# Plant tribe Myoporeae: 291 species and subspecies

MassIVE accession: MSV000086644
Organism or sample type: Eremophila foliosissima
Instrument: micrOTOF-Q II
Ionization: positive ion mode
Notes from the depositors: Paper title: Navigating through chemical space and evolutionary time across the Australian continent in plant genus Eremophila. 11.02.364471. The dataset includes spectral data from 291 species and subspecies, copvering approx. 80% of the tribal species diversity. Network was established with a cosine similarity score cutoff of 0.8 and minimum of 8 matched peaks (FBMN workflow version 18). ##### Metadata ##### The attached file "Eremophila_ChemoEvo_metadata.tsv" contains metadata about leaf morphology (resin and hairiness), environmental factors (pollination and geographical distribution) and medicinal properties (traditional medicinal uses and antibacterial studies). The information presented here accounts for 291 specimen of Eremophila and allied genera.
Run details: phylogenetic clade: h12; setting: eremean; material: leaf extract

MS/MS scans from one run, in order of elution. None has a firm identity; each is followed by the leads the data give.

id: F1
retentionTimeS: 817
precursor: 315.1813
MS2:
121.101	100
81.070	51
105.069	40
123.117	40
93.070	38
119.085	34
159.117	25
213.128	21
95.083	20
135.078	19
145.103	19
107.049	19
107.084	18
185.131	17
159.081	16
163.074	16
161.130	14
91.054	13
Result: Best ion formula, uncertain: C16H27O6+. Another ion of the same compound would help confirm this.
Assigned peaks: m/z 81.070 C6H9+ | m/z 91.054 C7H7+ | m/z 93.070 C7H9+ | m/z 105.069 C8H9+ | m/z 107.049 C7H7O+ | m/z 107.084 C8H11+ | m/z 119.085 C9H11+ (C7H16O6 lost) | m/z 123.117 C9H15+ (C7H12O6 lost) | m/z 159.081 C11H11O+ (C5H16O5 lost) | m/z 159.117 C12H15+ (C4H12O6 lost) | m/z 163.074 C10H11O2+ (C6H16O4 lost) | m/z 185.131 C14H17+ (C2H10O6 lost) | m/z 213.128 C15H17O+ (CH10O5 lost)

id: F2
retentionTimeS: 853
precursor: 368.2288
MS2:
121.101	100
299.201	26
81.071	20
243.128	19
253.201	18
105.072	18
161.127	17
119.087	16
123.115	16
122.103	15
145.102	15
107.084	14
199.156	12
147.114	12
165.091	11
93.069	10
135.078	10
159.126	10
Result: Best ion formula, uncertain: C17H30N5O4+. The call may need more than this one scan.
Assigned peaks: m/z 81.071 C6H9+ | m/z 93.069 C7H9+ | m/z 105.072 C8H9+ | m/z 107.084 C8H11+ | m/z 119.087 C9H11+ | m/z 123.115 C9H15+ | m/z 147.114 C6H15N2O2+ | m/z 161.127 C7H17N2O2+ | m/z 165.091 C10H13O2+ | m/z 199.156 C9H19N4O+ (C8H11NO3 lost) | m/z 253.201 C13H25N4O+ (C4H5NO3 lost)

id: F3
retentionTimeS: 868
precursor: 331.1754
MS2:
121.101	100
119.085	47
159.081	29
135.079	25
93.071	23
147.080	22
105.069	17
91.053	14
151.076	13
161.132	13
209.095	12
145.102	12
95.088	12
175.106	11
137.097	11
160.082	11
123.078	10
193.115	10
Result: Best ion formula, uncertain: C16H27O7+. The call may need more than this one scan.
Assigned peaks: m/z 91.053 C7H7+ | m/z 93.071 C7H9+ | m/z 105.069 C8H9+ | m/z 119.085 C9H11+ | m/z 137.097 C9H13O+ (C7H14O6 lost) | m/z 147.080 C10H11O+ (C6H16O6 lost) | m/z 151.076 C9H11O2+ (C7H16O5 lost) | m/z 159.081 C11H11O+ (C5H16O6 lost) | m/z 161.132 C12H17+ (C4H10O7 lost)

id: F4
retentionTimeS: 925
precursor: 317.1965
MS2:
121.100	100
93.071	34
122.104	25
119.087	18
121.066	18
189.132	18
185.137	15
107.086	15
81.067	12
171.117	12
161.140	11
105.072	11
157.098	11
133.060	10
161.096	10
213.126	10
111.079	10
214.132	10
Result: Best ion formula, uncertain: C16H29O6+. This scan alone may not settle the call.
Assigned peaks: m/z 93.071 C7H9+ | m/z 107.086 C8H11+ | m/z 111.079 C7H11O+ | m/z 121.066 C8H9O+ (C8H20O5 lost) | m/z 161.096 C11H13O+ (C5H16O5 lost) | m/z 171.117 C13H15+ (C3H14O6 lost) | m/z 213.126 C15H17O+ (CH12O5 lost)

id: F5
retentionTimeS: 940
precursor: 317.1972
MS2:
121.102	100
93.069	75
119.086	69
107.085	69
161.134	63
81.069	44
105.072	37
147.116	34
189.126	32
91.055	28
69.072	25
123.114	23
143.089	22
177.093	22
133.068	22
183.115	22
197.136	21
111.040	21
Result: Best ion formula, uncertain: C16H29O6+. This scan alone may not settle the call.
Assigned peaks: m/z 81.069 C6H9+ | m/z 91.055 C7H7+ | m/z 93.069 C7H9+ | m/z 107.085 C8H11+ | m/z 119.086 C9H11+ (C7H18O6 lost) | m/z 147.116 C11H15+ (C5H14O6 lost) | m/z 161.134 C12H17+ (C4H12O6 lost) | m/z 183.115 C14H15+ (C2H14O6 lost) | m/z 189.126 C13H17O+ (C3H12O5 lost)

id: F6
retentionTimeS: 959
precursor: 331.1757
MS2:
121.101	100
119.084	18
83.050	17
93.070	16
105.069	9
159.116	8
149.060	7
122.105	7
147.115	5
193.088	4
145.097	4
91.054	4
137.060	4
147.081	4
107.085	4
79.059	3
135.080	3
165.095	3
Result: Best ion formula, uncertain: C16H27O7+. The call may need more than this one scan.
Assigned peaks: m/z 83.050 C5H7O+ | m/z 93.070 C7H9+ | m/z 105.069 C8H9+ | m/z 119.084 C9H11+ | m/z 149.060 C9H9O2+ (C7H18O5 lost) | m/z 159.116 C12H15+ (C4H12O7 lost)

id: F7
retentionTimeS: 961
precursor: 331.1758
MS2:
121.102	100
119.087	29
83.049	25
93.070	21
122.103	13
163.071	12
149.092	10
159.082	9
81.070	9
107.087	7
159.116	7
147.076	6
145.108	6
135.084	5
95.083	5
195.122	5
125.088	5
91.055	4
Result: Best ion formula, uncertain: C16H27O7+. The call may need more than this one scan.
Assigned peaks: m/z 81.070 C6H9+ | m/z 83.049 C5H7O+ | m/z 91.055 C7H7+ | m/z 93.070 C7H9+ | m/z 107.087 C8H11+ | m/z 119.087 C9H11+ | m/z 159.116 C12H15+ (C4H12O7 lost) | m/z 195.122 C8H19O5+ (C8H8O2 lost)

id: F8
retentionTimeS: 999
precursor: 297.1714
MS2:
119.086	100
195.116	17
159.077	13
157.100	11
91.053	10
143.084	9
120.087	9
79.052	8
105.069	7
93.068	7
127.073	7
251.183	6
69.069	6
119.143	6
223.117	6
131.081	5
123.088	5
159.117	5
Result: Best ion formula, uncertain: C16H25O5+. This scan alone may not settle the call.
Assigned peaks: m/z 69.069 C5H9+ | m/z 91.053 C7H7+ | m/z 93.068 C7H9+ | m/z 105.069 C8H9+ (C8H16O5 lost) | m/z 119.086 C9H11+ (C7H14O5 lost) | m/z 127.073 C7H11O2+ (C9H14O3 lost) | m/z 143.084 C11H11+ (C5H14O5 lost) | m/z 157.100 C12H13+ (C4H12O5 lost) | m/z 159.117 C12H15+ (C4H10O5 lost) | m/z 195.116 C15H15+ (CH10O5 lost)

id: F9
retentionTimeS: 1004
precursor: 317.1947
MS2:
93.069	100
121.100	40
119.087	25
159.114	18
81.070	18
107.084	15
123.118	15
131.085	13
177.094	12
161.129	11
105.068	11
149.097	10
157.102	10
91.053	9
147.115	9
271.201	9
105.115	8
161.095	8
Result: Best ion formula, uncertain: C16H29O6+. The call may need more than this one scan.
Assigned peaks: m/z 81.070 C6H9+ | m/z 91.053 C7H7+ | m/z 93.069 C7H9+ | m/z 105.068 C8H9+ | m/z 107.084 C8H11+ | m/z 119.087 C9H11+ (C7H18O6 lost) | m/z 123.118 C9H15+ (C7H14O6 lost) | m/z 131.085 C10H11+ (C6H18O6 lost) | m/z 149.097 C10H13O+ (C6H16O5 lost) | m/z 157.102 C12H13+ (C4H16O6 lost) | m/z 161.095 C11H13O+ (C5H16O5 lost)

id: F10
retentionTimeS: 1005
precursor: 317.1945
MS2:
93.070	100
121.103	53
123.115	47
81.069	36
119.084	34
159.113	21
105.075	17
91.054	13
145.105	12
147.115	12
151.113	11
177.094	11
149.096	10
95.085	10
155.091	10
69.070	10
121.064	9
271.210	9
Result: Best ion formula, uncertain: C16H29O6+. The call may need more than this one scan.
Assigned peaks: m/z 69.070 C5H9+ | m/z 81.069 C6H9+ | m/z 91.054 C7H7+ | m/z 93.070 C7H9+ | m/z 95.085 C7H11+ | m/z 119.084 C9H11+ (C7H18O6 lost) | m/z 121.064 C8H9O+ (C8H20O5 lost) | m/z 123.115 C9H15+ (C7H14O6 lost) | m/z 149.096 C10H13O+ (C6H16O5 lost) | m/z 151.113 C10H15O+ (C6H14O5 lost)

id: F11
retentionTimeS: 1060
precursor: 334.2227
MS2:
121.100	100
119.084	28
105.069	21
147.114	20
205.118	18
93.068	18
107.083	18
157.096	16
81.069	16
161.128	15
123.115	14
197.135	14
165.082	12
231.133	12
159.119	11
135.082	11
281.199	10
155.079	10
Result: Best ion formula, uncertain: C16H32NO6+. The call may need more than this one scan.
Assigned peaks: m/z 81.069 C6H9+ | m/z 93.068 C7H9+ | m/z 105.069 C8H9+ | m/z 119.084 C9H11+

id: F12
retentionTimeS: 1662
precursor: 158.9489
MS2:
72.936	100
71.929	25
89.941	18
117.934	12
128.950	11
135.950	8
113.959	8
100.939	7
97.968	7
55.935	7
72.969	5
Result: Likely inorganic or metal-containing ion.

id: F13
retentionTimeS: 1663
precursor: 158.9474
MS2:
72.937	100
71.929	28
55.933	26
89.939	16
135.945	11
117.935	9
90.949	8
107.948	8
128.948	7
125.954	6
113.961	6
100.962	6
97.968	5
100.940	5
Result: Likely inorganic or metal-containing ion.

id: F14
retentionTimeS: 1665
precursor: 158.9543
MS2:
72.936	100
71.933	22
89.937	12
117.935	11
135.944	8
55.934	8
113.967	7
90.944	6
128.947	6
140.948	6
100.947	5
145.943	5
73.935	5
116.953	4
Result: Likely inorganic or metal-containing ion.

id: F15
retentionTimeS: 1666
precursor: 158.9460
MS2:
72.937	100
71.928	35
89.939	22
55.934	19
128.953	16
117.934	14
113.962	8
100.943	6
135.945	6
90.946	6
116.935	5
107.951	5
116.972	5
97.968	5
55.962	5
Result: Likely inorganic or metal-containing ion.

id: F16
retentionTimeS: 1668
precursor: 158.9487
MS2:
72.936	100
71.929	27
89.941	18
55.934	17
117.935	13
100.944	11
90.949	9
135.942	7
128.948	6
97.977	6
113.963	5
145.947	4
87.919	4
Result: Likely inorganic or metal-containing ion.

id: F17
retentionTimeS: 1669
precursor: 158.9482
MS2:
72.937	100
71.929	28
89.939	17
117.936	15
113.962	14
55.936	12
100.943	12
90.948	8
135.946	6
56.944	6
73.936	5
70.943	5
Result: Likely inorganic or metal-containing ion.

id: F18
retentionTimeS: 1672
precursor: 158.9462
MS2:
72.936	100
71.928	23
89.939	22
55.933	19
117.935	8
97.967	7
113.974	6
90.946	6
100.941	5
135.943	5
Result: Likely inorganic or metal-containing ion.
